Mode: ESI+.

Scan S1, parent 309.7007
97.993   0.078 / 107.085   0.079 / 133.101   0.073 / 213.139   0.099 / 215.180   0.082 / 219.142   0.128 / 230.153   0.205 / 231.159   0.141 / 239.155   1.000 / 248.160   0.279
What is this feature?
Fragments with one fitting formula: 107.085 C8H11+. RT = 451 s

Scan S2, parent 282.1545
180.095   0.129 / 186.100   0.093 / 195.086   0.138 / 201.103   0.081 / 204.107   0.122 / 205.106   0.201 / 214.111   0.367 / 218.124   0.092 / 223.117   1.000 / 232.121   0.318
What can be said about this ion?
Best ion formula, uncertain: C11H24NO7+. Another ion of the same compound would help confirm this. (p = 0.76). RT = 335 s.
Assigned peaks: 195.086 = C7H15O6+ loss of C4H9NO; 223.117 = C9H19O6+ loss of C2H5NO

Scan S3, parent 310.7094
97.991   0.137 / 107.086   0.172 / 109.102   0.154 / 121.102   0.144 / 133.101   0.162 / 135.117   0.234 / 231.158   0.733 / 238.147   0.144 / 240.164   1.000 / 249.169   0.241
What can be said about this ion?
Not annotated. RT = 457 s

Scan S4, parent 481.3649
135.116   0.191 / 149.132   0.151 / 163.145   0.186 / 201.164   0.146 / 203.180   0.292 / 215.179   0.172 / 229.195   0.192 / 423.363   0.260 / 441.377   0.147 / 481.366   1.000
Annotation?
Ion C30H50NaO3+, likely [M+Na]+ of C30H50O3; structure open. (p = 0.85). RT = 460 s.
Assigned peaks: 135.116 = C10H15+; 149.132 = C11H17+; 201.164 = C15H21+; 203.180 = C15H23+; 215.179 = C16H23+; 229.195 = C17H25+; 423.363 = C30H47O+ loss of H3NaO2; 481.366 = precursor

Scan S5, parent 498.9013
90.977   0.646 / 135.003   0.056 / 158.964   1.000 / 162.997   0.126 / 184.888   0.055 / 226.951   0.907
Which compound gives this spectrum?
Reads as salt cluster ion (C7H3O10F6Na6+). (p = 0.96). RT = 695 s

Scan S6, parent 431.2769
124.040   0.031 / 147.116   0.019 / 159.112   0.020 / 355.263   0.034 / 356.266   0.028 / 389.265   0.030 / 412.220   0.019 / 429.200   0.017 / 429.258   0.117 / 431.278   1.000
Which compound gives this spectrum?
Composition C24H40NaO5+; not identified further. RT = 341 s

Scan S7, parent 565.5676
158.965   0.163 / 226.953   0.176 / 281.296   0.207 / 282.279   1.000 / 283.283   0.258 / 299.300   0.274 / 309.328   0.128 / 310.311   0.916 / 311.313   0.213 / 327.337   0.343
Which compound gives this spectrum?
Likely N-[2-(hexadecanoylamino)ethyl]octadecanamide, CCCCCCCCCCCCCCCCCC(=O)NCCNC(=O)CCCCCCCCCCCCCCC or a close isomer (C36H72N2O2, [M+H]+). (p = 0.72). RT = 625 s.
Possible structures for C36H72N2O2 [M+H]+ (probability): N-[2-(hexadecanoylamino)ethyl]octadecanamide, CCCCCCCCCCCCCCCCCC(=O)NCCNC(=O)CCCCCCCCCCCCCCC: 0.72; something else: 0.28
Assigned peaks: 282.279 = C18H36NO+; 310.311 = C20H40NO+; 327.337 = C20H43N2O+

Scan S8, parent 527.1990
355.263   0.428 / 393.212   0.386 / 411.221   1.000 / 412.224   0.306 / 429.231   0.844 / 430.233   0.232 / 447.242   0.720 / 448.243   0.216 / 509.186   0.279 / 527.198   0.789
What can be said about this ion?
Neutral losses: SO3 to 447.242. Candidate ion formulas, none certain: C23H35N4O6S2+, score 0.14. RT = 306 s

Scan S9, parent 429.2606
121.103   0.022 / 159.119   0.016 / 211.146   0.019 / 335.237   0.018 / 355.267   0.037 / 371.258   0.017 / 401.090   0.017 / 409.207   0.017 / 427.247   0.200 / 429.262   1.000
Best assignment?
Composition C24H38NaO5+; not identified further. A better scan would help confirm this. RT = 322 s

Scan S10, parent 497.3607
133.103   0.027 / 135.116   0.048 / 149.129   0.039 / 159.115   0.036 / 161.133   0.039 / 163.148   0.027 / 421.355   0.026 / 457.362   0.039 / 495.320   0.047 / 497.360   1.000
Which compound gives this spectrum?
Best ion formula, uncertain: C30H50NaO4+. A better scan would help confirm this. RT = 408 s

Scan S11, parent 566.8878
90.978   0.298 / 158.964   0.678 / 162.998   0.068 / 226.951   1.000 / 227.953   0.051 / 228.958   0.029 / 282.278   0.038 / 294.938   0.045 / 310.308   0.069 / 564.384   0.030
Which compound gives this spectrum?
Reads as inorganic or metal-containing ion. (p = 0.80). RT = 690 s

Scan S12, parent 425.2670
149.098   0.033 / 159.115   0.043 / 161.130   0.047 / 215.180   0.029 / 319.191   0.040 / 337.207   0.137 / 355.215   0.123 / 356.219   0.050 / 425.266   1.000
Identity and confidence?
Best ion formula, uncertain: C25H38NaO4+. A better scan would help confirm this. RT = 429 s

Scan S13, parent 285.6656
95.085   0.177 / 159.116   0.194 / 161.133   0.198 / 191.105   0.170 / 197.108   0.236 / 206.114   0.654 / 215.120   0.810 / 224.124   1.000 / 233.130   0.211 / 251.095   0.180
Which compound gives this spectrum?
Unknown. RT = 317 s

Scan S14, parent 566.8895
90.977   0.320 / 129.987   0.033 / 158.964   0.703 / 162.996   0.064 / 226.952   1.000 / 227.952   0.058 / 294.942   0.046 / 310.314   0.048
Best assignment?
Reads as inorganic or metal-containing ion. (p = 0.80). RT = 720 s

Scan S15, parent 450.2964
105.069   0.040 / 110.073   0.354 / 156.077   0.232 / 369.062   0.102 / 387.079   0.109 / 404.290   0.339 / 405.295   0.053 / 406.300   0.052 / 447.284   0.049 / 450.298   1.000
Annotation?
Ion C24H40N3O5+, likely [M+H]+ of C24H39N3O5; structure open. (p = 0.79). RT = 281 s.
Assigned peaks: 156.077 = C6H10N3O2+; 404.290 = C23H38N3O3+ loss of CH2O2; 450.298 = precursor

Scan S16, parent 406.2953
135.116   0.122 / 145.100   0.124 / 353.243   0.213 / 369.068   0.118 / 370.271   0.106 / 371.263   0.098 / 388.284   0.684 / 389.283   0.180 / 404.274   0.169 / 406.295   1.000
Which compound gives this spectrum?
Best ion formula, uncertain: C24H40NO4+. RT = 279 s

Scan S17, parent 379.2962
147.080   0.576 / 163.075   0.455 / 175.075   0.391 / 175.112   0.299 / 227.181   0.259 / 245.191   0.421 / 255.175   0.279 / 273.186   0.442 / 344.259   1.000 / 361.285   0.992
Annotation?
Best ion formula, uncertain: C22H39N2O3+. (p = 0.54). RT = 319 s.
Assigned peaks: 147.080 = C10H11O+; 163.075 = C10H11O2+; 175.075 = C11H11O2+; 175.112 = C12H15O+; 245.191 = C17H25O+; 344.259 = C22H34NO2+ loss of H2O + NH3; 361.285 = C22H37N2O2+ loss of H2O

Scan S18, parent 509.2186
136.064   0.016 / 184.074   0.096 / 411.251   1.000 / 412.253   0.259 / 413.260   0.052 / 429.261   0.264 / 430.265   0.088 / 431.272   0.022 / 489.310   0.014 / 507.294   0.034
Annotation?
Ion C24H38NaO8S+, likely [M+Na]+ of C24H38O8S; structure open. A better scan would help confirm this. (p = 0.73). RT = 298 s.
Assigned peaks: 411.251 = C24H36NaO4+ loss of H2O4S; 429.261 = C24H38NaO5+ loss of SO3

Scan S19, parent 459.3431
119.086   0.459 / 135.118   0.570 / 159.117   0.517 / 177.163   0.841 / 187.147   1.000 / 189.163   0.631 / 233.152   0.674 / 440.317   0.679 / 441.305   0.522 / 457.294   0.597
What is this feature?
Best ion formula, uncertain: C24H47N2O6+. The call may need more than this one scan. (p = 0.68). RT = 390 s.
Assigned peaks: 119.086 = C9H11+; 159.117 = C12H15+; 177.163 = C13H21+; 187.147 = C14H19+; 189.163 = C14H21+

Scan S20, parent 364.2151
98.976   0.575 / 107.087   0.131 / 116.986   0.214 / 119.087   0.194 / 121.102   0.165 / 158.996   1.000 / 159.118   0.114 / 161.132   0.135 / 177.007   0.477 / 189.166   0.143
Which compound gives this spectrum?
Fragments with one fitting formula: 121.102 C9H13+. RT = 353 s

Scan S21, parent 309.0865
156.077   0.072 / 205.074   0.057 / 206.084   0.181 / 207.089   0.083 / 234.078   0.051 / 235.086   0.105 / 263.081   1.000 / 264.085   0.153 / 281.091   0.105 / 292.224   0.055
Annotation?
Likely Flazin, O=C(O)c1cc2c([nH]c3ccccc32)c(-c2ccc(CO)o2)n1 (C17H12N2O4, [M+H]+). Class: Harmala alkaloids. (p = 0.80). RT = 279 s.
Possible structures for C17H12N2O4 [M+H]+ (probability): Flazin, O=C(O)c1cc2c([nH]c3ccccc32)c(-c2ccc(CO)o2)n1: 0.80; something else: 0.20
Assigned peaks: 206.084 = C14H10N2+•; 235.086 = C15H11N2O+ loss of C2H2O3; 263.081 = C16H11N2O2+ loss of CH2O2

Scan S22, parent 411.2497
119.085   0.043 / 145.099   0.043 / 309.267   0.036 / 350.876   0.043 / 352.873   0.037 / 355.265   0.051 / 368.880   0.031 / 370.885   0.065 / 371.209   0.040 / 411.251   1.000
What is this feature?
Composition C24H36NaO4+; not identified further. A better scan would help confirm this. RT = 372 s

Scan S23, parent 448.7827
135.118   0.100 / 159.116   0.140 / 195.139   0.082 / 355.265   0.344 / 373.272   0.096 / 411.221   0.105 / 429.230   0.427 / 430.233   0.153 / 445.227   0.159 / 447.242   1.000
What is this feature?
Unassigned. RT = 325 s

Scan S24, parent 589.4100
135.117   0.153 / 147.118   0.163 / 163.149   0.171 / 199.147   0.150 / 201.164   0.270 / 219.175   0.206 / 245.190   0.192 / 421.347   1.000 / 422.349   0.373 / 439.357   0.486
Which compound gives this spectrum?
Ion C35H57O7+, likely [M+H]+ of C35H56O7; structure open. (p = 0.77). RT = 352 s.
Assigned peaks: 135.117 = C10H15+; 163.149 = C12H19+; 201.164 = C15H21+; 219.175 = C15H23O+; 245.190 = C17H25O+; 421.347 = C30H45O+; 439.357 = C30H47O2+

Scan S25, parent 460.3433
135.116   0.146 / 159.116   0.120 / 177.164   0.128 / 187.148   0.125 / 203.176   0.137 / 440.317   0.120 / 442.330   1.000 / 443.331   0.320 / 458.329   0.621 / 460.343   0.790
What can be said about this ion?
Not annotated. RT = 395 s

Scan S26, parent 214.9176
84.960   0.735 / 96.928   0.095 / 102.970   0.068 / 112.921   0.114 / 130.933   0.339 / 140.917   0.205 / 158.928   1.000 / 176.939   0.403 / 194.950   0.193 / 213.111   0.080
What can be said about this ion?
Reads as inorganic or metal-containing ion. (p = 0.80). RT = 742 s

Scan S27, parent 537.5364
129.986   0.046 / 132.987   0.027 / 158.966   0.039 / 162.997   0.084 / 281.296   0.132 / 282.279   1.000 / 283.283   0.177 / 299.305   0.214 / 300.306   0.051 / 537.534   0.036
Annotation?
Tentatively N-[2-(hexadecanoylamino)ethyl]hexadecanamide, CCCCCCCCCCCCCCCC(=O)NCCNC(=O)CCCCCCCCCCCCCCC or a related isomer (C34H68N2O2, [M+H]+). A better scan would help confirm this. (p = 0.67). RT = 708 s.
Possible structures for C34H68N2O2 [M+H]+ (probability): N-[2-(hexadecanoylamino)ethyl]hexadecanamide, CCCCCCCCCCCCCCCC(=O)NCCNC(=O)CCCCCCCCCCCCCCC: 0.67; something else: 0.33
Assigned peaks: 281.296 = C18H37N2+; 282.279 = C18H36NO+; 537.534 = precursor

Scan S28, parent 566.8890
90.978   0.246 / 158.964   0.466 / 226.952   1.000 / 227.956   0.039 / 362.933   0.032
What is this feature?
Reads as inorganic or metal-containing ion. (p = 0.80). RT = 735 s

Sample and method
Species: Mus musculus
Mass spectrometer: maXis
Study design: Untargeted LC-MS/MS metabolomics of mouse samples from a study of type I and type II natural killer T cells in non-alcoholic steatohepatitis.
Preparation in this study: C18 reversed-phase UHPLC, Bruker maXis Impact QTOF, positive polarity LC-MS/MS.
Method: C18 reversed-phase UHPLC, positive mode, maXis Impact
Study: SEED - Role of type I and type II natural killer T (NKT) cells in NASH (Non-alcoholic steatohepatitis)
